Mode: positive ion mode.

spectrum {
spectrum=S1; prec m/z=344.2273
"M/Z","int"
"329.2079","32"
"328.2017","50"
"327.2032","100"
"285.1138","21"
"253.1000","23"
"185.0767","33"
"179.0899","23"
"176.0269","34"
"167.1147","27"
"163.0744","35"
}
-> Tentative composition C14H34NO8+. This ion alone may not settle the call. Some main peaks are unassigned, so the spectrum may be mixed. Elutes at 128 s.

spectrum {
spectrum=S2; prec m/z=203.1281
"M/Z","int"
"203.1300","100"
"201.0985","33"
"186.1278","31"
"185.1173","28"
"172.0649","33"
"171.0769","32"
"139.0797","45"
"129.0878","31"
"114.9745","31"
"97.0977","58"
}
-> Tentative composition C10H19O4+. A better scan would help confirm this. Some main peaks are unassigned, so the spectrum may be mixed. Elutes at 237 s.

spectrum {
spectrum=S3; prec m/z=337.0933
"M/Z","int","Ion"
"335.2014","8",""
"312.1252","7",""
"289.0828","8",""
"241.0783","7",""
"181.0534","16",""
"164.0445","15",""
"163.0394","100","C9H7O3+"
"135.0468","10",""
"117.0399","7",""
"107.0864","7","C8H11+"
}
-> Tentative composition C16H17O8+. Elutes at 158 s.

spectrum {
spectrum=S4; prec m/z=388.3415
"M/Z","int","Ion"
"388.3429","100","C22H46NO4+ precursor"
"348.1266","4",""
"347.1224","4",""
"284.2651","7",""
"283.2630","48","C18H35O2+"
"267.2337","7",""
"150.1160","5",""
"133.1102","4",""
"132.1022","30","C6H14NO2+"
"114.0928","4","C6H12NO+"
}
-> Tentatively 2-[bis(2-hydroxyethyl)amino]ethyl hexadecanoate, CCCCCCCCCCCCCCCC(=O)OCCN(CCO)CCO or a related isomer (C22H45NO4, [M+H]+). Class: Fatty Acyls. Elutes at 362 s.
Structure candidates for C22H45NO4 [M+H]+, most likely first: 2-[bis(2-hydroxyethyl)amino]ethyl hexadecanoate, CCCCCCCCCCCCCCCC(=O)OCCN(CCO)CCO 0.67; other 0.33

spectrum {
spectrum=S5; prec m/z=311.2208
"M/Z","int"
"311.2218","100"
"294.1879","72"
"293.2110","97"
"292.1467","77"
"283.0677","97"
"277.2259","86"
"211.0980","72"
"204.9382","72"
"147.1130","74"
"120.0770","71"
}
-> Tentative composition C18H31O4+. Some main peaks are unassigned, so the spectrum may be mixed. Elutes at 268 s.

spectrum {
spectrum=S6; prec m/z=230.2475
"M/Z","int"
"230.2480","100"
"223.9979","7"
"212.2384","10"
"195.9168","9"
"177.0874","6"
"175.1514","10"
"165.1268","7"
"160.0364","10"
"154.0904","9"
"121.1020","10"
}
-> Tentative composition C14H32NO+. Elutes at 335 s.

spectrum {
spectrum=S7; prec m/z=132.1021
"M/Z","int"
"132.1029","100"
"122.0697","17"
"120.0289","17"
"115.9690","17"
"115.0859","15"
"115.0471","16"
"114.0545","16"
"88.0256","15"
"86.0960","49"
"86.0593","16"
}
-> Composition C6H14NO2+; not identified further. Elutes at 49 s.

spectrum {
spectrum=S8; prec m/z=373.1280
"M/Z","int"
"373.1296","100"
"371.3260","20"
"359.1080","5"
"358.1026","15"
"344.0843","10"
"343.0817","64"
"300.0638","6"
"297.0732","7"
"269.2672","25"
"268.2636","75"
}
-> Likely formula C20H20O7 ([M+H]+, ion C20H21O7+). Elutes at 318 s.

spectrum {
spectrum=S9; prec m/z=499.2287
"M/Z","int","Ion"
"497.2425","12",""
"479.3018","7",""
"474.3909","6",""
"457.1592","6",""
"262.1462","8",""
"262.1133","26",""
"261.1100","100",""
"207.1090","6",""
"181.0474","7",""
"165.0909","6","C10H13O2+"
}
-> Tentative composition C26H36NaO8+. This ion alone may not settle the call. Elutes at 249 s.

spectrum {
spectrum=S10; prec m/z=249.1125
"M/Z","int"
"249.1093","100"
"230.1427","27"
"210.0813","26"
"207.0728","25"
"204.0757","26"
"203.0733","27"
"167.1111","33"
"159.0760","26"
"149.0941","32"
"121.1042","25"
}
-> Tentative composition C14H17O4+. A better scan would help confirm this. Some main peaks are unassigned, so the spectrum may be mixed. Elutes at 169 s.

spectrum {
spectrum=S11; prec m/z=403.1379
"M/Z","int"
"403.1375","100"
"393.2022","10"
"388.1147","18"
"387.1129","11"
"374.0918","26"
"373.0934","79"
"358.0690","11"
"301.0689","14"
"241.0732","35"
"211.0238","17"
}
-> Tentatively Nobiletin, COc1ccc(-c2cc(=O)c3c(OC)c(OC)c(OC)c(OC)c3o2)cc1OC or a related isomer (C21H22O8, [M+H]+). Elutes at 325 s.

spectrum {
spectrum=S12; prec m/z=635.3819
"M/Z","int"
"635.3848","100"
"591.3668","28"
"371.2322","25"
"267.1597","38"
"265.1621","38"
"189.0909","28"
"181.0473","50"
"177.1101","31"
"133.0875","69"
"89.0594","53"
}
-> [M+H]+ of C28H58O15, probably HO-PEG14-OH, OCCOCCOCCOCCOCCOCCOCCOCCOCCOCCOCCOCCOCCOCCO. Elutes at 180 s.

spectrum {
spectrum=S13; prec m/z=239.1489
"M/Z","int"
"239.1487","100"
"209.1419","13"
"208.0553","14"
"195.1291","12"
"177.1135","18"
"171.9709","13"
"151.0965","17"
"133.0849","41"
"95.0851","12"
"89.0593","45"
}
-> Tentatively pentaethylene glycol, OCCOCCOCCOCCOCCO or a related isomer (C10H22O6, [M+H]+). Elutes at 115 s.

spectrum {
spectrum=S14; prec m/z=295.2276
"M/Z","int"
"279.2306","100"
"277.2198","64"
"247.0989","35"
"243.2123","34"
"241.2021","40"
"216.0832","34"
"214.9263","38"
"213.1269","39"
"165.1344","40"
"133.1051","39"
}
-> Tentative composition C18H31O3+. Some main peaks are unassigned, so the spectrum may be mixed. Elutes at 319 s.

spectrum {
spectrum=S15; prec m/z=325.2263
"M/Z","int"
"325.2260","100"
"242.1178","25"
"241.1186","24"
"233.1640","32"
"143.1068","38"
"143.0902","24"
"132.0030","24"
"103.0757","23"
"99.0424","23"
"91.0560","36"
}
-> Tentative composition C21H29N2O+. Some main peaks are unassigned, so the spectrum may be mixed. Elutes at 227 s.

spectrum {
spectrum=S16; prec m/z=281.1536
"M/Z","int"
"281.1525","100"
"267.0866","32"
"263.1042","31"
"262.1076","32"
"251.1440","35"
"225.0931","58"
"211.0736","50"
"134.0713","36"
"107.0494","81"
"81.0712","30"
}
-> Tentative composition C19H21O2+. Elutes at 276 s.

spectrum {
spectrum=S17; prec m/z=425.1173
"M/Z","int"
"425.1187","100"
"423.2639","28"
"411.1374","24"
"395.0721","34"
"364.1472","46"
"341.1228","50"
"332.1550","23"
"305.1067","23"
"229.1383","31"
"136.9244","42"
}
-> Composition C21H22NaO8+; not identified further. This ion alone may not settle the call. Some main peaks are unassigned, so the spectrum may be mixed. Elutes at 324 s.

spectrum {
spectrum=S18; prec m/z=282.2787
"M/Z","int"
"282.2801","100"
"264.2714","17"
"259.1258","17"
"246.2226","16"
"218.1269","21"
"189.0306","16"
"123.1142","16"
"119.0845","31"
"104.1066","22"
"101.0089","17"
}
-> Tentative composition C18H36NO+. Some main peaks are unassigned, so the spectrum may be mixed. Elutes at 331 s.

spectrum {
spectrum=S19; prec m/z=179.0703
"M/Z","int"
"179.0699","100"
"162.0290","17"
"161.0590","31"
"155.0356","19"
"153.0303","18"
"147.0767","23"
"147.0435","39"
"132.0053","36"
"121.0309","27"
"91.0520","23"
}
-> Likely formula C10H10O3 ([M+H]+, ion C10H11O3+). Some main peaks are unassigned, so the spectrum may be mixed. Elutes at 188 s.

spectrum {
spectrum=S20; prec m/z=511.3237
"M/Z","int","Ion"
"509.2796","14",""
"343.0922","13",""
"269.1397","14","C14H21O5+"
"268.1577","10",""
"267.1562","100",""
"182.0486","9",""
"181.0825","12","C8H14NaO3+"
"181.0501","48","C9H9O4+"
"151.0363","12","C6H8NaO3+"
"127.9011","8",""
}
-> Composition C26H48NaO8+; not identified further. A better scan would help confirm this. Elutes at 180 s.

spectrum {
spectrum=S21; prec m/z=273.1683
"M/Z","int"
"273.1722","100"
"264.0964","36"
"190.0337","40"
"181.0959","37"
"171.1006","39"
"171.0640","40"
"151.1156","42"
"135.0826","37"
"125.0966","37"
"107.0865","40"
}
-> Tentative composition C14H25O5+. This ion alone may not settle the call. Some main peaks are unassigned, so the spectrum may be mixed. Elutes at 242 s.

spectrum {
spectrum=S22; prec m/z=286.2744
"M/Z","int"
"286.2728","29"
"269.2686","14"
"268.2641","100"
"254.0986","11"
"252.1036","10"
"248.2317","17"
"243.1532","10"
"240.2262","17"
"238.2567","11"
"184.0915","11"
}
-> Composition C17H36NO2+; not identified further. Elutes at 315 s.

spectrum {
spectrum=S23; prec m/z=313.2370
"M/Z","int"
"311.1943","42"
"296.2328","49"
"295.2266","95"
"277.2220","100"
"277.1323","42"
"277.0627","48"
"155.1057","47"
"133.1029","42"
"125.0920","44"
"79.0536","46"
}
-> Tentative composition C18H33O4+. Some main peaks are unassigned, so the spectrum may be mixed. Elutes at 253 s.

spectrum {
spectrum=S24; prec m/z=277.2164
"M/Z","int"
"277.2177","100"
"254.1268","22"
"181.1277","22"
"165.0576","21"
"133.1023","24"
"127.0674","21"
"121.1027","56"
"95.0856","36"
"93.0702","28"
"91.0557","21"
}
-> Tentative composition C18H29O2+. Some main peaks are unassigned, so the spectrum may be mixed. Elutes at 340 s.

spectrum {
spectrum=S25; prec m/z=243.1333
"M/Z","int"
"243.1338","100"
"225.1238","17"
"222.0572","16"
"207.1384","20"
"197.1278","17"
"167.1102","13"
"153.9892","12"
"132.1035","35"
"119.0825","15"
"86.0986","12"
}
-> Tentative composition C11H19N2O4+. A better scan would help confirm this. Elutes at 148 s.

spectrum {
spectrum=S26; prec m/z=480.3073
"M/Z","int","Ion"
"480.3097","14","C23H47NO7P+ precursor"
"455.2000","12",""
"438.1974","16",""
"437.1874","64",""
"341.2574","13",""
"340.2915","51",""
"339.2904","100","C21H39O3+"
"269.1785","11",""
"243.1647","11",""
"225.1506","14",""
}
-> Probably LPE 18:1, C23H46NO7P, as [M+H]+. Elutes at 350 s.

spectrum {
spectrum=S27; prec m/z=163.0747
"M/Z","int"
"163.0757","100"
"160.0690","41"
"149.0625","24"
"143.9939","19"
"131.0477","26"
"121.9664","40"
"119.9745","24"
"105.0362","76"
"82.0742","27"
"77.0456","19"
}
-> Composition C10H11O2+; not identified further. A better scan would help confirm this. Some main peaks are unassigned, so the spectrum may be mixed. Elutes at 244 s.

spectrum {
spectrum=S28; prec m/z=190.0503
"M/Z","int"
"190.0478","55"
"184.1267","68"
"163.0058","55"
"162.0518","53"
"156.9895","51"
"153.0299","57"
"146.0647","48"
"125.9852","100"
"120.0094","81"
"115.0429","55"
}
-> Tentative composition C10H8NO3+. A better scan would help confirm this. Some main peaks are unassigned, so the spectrum may be mixed. Elutes at 65 s.

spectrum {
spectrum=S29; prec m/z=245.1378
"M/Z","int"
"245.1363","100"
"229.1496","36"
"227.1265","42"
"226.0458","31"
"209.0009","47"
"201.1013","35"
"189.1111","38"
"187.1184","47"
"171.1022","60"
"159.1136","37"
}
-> Composition C12H21O5+; not identified further. May be an in-source fragment. Some main peaks are unassigned, so the spectrum may be mixed. Elutes at 261 s.

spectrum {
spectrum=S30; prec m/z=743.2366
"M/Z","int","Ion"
"581.1849","29","C27H33O14+"
"499.1538","17",""
"436.1356","16",""
"435.1300","21",""
"419.1299","24","C21H23O9+"
"316.0977","20",""
"315.0876","25","C17H15O6+"
"274.0789","15",""
"273.0767","100","C15H13O5+"
"147.0656","24","C6H11O4+"
}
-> Tentative composition C33H43O19+. Elutes at 157 s.

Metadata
Organism or sample type: Homo sapiens
MS platform: maXis
Material: hand skin swab
Method: maXis Impact, ESI positive
Time: 4 months after first collection (Time2)
Extract: ethanol-water (1:1)
Project: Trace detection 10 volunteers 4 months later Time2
